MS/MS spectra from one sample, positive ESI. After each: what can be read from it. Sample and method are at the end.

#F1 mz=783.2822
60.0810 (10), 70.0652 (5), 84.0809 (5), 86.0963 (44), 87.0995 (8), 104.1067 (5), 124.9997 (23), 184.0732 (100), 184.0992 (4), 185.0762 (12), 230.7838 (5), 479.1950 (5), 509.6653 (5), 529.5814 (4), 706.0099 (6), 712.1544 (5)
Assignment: Low-mass fragments fit 104.1067 C5H14NO+, 86.0963 C5H12N+, 60.0810 C3H10N+. Observed at 347 s.

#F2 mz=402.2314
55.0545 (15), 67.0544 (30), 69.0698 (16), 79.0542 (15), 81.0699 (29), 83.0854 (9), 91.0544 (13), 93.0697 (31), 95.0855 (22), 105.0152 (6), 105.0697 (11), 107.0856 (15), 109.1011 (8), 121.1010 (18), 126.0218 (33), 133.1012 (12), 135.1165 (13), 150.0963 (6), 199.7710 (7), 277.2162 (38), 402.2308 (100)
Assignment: Tentatively the lipid FA 18:3;O amide of taurine (C20H35NO5S, [M+H]+). (p = 0.59). Observed at 402 s.

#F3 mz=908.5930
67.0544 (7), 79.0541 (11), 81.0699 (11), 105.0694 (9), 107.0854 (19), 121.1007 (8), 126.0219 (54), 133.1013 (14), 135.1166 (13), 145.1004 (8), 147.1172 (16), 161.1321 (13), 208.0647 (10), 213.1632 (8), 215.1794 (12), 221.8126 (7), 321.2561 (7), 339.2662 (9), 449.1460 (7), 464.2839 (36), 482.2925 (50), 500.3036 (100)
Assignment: Low-mass fragments fit 161.1321 C12H17+, 147.1172 C11H15+, 135.1166 C10H15+, 133.1013 C10H13+, 107.0854 C8H11+, 105.0694 C8H9+, 81.0699 C6H9+, 79.0541 C6H7+. Observed at 349 s.

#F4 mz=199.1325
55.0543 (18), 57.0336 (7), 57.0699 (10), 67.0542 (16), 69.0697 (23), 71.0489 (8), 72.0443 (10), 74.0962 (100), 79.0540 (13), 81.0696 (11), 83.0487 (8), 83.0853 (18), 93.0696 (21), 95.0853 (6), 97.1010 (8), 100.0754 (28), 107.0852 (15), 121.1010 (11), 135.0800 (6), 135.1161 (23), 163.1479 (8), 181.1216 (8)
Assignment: Fragment formulas: 135.1161 C10H15+, 93.0696 C7H9+, 83.0853 C6H11+, 69.0697 C5H9+. Composition C11H19O3+; not identified further. (p = 0.99). Observed at 165 s.

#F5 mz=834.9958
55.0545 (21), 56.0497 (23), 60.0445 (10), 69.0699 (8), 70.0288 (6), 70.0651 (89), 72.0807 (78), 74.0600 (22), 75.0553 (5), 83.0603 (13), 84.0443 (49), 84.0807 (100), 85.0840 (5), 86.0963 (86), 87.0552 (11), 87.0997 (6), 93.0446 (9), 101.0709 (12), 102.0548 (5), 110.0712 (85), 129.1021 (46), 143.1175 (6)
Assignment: Low-mass fragments fit 129.1021 C6H13N2O+, 110.0712 C5H8N3+, 86.0963 C5H12N+, 84.0807 C5H10N+, 84.0443 C4H6NO+, 72.0807 C4H10N+, 70.0651 C4H8N+, 56.0497 C3H6N+. Possible markers: 110.0712 (histidine immonium), 86.0963 (leucine or isoleucine immonium), 84.0807 (lysine or pipecolate immonium). Observed at 252 s.

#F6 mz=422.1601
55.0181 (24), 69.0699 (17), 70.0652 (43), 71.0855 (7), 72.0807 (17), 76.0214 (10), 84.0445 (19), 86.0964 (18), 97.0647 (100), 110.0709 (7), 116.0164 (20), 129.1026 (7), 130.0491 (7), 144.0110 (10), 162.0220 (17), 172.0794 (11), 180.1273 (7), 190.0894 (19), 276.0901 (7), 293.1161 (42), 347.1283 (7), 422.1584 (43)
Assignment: Ion C16H28N3O8S+, likely [M+H]+ of C16H27N3O8S; structure open. (p = 0.90). Observed at 219 s.
Structure candidates for C16H27N3O8S [M+H]+, most likely first: CCCC(CC(=O)O)SCC(NC(=O)CCC(N)C(=O)O)C(=O)NCC(=O)O (in silico), p=11%; CCC(O)C(CC=O)SCC(NC(=O)CCC(N)C(=O)O)C(=O)NCC(=O)O (in silico), p=3%; not listed, p=86%

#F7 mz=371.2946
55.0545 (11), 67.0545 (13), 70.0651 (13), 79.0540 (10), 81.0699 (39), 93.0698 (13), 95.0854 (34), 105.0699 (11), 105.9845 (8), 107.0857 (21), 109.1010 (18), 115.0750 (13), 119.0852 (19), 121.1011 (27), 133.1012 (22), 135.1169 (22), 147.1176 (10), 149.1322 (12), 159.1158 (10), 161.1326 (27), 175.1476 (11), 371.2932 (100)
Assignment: Low-mass fragments fit 161.1326 C12H17+, 135.1169 C10H15+, 133.1012 C10H13+, 121.1011 C9H13+, 119.0852 C9H11+, 107.0857 C8H11+, 95.0854 C7H11+, 81.0699 C6H9+. Observed at 428 s.

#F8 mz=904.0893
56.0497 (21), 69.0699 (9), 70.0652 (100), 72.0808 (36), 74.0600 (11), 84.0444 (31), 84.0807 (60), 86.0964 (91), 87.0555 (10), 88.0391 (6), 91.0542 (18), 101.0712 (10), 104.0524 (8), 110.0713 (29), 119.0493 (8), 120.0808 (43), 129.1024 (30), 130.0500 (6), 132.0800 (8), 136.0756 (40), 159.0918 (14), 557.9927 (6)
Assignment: Low-mass fragments fit 136.0756 C8H10NO+, 129.1024 C6H13N2O+, 120.0808 C8H10N+, 86.0964 C5H12N+, 84.0807 C5H10N+, 84.0444 C4H6NO+, 72.0808 C4H10N+, 70.0652 C4H8N+. Possible markers: 136.0756 (tyrosine immonium), 120.0808 (phenylalanine immonium), 86.0964 (leucine or isoleucine immonium). Observed at 307 s.

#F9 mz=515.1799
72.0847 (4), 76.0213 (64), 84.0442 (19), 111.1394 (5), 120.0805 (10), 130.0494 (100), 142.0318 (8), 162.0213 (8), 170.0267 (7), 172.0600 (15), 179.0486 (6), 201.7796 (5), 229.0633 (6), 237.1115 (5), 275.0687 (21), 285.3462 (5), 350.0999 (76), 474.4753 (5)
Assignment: Low-mass fragments fit 130.0494 C5H8NO3+, 120.0805 C8H10N+, 84.0442 C4H6NO+. Possible markers: 84.0442 (glutamate or glutamine fragment). Observed at 81 s.

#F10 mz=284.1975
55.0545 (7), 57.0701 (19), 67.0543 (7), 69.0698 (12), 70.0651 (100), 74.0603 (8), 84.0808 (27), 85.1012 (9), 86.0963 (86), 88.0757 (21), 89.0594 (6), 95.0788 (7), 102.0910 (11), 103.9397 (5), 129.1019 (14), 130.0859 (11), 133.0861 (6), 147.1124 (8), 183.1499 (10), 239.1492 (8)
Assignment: Ion formula probably C14H26N3O3+. Another ion of the same compound would help confirm this. (p = 0.87). Observed at 218 s.

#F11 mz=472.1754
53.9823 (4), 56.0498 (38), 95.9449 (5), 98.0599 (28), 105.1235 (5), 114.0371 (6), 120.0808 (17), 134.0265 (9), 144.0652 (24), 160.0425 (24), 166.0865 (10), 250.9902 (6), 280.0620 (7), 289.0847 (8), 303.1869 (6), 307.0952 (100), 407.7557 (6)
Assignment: Ranked ion formulas (unconfirmed): C20H30N3O8S+ (81% of fragment height). Low-mass fragments fit 166.0865 C9H12NO2+, 144.0652 C6H10NO3+, 120.0808 C8H10N+, 98.0599 C5H8NO+, 56.0498 C3H6N+. Possible markers: 120.0808 (phenylalanine immonium). Observed at 99 s.

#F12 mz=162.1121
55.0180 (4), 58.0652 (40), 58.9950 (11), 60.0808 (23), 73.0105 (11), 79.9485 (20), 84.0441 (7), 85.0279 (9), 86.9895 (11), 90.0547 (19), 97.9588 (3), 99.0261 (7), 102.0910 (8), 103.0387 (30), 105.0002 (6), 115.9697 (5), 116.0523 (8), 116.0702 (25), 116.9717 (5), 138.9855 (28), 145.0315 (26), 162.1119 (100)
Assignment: Fragments: 103.0387 C4H7O3+, 58.0652 C3H8N+. Ion formula probably C7H16NO3+. (p = 0.84). Observed at 75 s.

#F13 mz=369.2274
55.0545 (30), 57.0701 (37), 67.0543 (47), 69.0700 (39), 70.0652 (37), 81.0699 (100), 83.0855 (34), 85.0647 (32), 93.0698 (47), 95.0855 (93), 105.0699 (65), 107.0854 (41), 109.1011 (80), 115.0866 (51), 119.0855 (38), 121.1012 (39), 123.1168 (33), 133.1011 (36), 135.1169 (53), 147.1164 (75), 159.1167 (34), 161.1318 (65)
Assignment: Low-mass fragments fit 161.1318 C12H17+, 147.1164 C11H15+, 135.1169 C10H15+, 115.0866 C5H11N2O+, 109.1011 C8H13+, 105.0699 C8H9+, 95.0855 C7H11+, 81.0699 C6H9+. Observed at 398 s.

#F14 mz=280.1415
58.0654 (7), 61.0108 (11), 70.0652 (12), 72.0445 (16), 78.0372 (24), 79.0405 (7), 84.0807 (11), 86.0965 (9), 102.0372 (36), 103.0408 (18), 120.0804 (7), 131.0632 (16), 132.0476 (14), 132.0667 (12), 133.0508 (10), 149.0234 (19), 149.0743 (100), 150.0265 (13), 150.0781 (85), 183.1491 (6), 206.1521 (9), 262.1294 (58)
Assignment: Neutral losses: H2O to 262.1294. Low-mass fragments fit 133.0508 C6H5N4+, 120.0804 C8H10N+, 86.0965 C5H12N+, 84.0807 C5H10N+, 72.0445 C3H6NO+, 70.0652 C4H8N+, 58.0654 C3H8N+. Observed at 208 s.

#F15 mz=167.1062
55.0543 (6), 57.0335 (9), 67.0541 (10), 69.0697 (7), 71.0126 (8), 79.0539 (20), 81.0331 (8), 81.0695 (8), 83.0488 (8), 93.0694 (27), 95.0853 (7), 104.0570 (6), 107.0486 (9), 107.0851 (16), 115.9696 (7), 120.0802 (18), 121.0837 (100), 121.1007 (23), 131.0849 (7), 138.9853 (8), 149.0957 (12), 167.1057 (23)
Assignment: Neutral losses: H2O to 149.0957, CH2O2 to 121.1007, C2H4O2 to 107.0851. Low-mass fragments fit 149.0957 C10H13O+, 121.1007 C9H13+, 120.0802 C8H10N+, 107.0851 C8H11+, 107.0486 C7H7O+, 93.0694 C7H9+, 79.0539 C6H7+, 67.0541 C5H7+. Possible markers: 120.0802 (phenylalanine immonium). Observed at 131 s.

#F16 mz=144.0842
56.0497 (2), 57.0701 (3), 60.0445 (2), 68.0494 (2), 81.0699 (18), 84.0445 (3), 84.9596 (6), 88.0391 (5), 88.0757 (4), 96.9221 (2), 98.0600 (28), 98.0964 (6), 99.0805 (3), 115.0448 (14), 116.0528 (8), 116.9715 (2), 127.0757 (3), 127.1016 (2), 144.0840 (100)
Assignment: Composition C7H14NS+; not identified further. A better scan would help confirm this. Observed at 190 s.

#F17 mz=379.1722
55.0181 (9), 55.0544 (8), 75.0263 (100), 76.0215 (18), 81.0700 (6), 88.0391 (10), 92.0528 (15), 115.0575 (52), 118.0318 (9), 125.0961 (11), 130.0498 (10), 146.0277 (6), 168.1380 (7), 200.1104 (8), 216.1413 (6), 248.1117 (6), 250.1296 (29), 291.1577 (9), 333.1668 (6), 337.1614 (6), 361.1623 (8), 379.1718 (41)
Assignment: Main product ions: 115.0575 C6H11S+, 75.0263 C3H7S+. Ion C16H31N2O4S2+, likely [M+H]+ of C16H30N2O4S2; structure open. (p = 0.79). Observed at 326 s.

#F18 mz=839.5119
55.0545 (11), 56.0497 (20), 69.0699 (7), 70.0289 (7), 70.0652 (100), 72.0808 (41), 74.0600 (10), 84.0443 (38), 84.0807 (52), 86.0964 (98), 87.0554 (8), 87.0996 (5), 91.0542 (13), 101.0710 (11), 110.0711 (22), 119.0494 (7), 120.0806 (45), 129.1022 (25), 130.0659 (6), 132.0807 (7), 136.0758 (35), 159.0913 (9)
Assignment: Low-mass fragments fit 136.0758 C8H10NO+, 129.1022 C6H13N2O+, 120.0806 C8H10N+, 86.0964 C5H12N+, 84.0807 C5H10N+, 84.0443 C4H6NO+, 72.0808 C4H10N+, 70.0652 C4H8N+. Possible markers: 136.0758 (tyrosine immonium), 120.0806 (phenylalanine immonium), 84.0807 (lysine or pipecolate immonium). Observed at 306 s.

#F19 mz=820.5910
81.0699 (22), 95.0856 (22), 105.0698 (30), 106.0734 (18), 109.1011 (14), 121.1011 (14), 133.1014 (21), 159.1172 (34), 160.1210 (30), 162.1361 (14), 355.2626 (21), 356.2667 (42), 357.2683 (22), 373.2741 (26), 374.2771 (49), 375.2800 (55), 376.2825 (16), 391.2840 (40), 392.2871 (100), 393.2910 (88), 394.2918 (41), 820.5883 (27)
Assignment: Low-mass fragments fit 159.1172 C12H15+, 133.1014 C10H13+, 121.1011 C9H13+, 109.1011 C8H13+, 105.0698 C8H9+, 95.0856 C7H11+, 81.0699 C6H9+. Observed at 346 s.

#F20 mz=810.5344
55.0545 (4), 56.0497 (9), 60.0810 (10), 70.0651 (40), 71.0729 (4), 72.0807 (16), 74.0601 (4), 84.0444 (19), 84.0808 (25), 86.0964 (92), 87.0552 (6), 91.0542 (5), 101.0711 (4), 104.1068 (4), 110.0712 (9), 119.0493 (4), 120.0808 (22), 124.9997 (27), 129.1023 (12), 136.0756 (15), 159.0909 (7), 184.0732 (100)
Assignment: Low-mass fragments fit 136.0756 C8H10NO+, 129.1023 C6H13N2O+, 120.0808 C8H10N+, 86.0964 C5H12N+, 84.0808 C5H10N+, 84.0444 C4H6NO+, 72.0807 C4H10N+, 70.0651 C4H8N+. Possible markers: 120.0808 (phenylalanine immonium), 84.0808 (lysine or pipecolate immonium), 84.0444 (glutamate or glutamine fragment). Observed at 306 s.

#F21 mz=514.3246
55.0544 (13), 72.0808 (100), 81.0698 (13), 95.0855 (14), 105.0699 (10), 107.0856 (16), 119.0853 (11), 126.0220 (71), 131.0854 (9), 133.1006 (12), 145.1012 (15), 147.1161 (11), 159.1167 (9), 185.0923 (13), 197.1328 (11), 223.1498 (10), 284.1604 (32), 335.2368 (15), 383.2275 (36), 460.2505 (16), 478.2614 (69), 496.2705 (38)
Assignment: Low-mass fragments fit 145.1012 C11H13+, 133.1006 C10H13+, 119.0853 C9H11+, 107.0856 C8H11+, 95.0855 C7H11+, 81.0698 C6H9+, 72.0808 C4H10N+, 55.0544 C4H7+. Observed at 288 s.

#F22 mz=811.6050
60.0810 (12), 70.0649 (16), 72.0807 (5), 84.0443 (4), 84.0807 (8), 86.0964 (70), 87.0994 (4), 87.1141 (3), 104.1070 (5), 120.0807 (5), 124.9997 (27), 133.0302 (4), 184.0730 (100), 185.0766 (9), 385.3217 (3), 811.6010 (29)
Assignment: Probably PC 38:4, C46H84NO8P, as [M+H]+. The selected precursor is its M+1 isotope peak. (p = 0.87). Observed at 308 s.

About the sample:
Organism: Mus musculus
Acquired on: Q Exactive
Study: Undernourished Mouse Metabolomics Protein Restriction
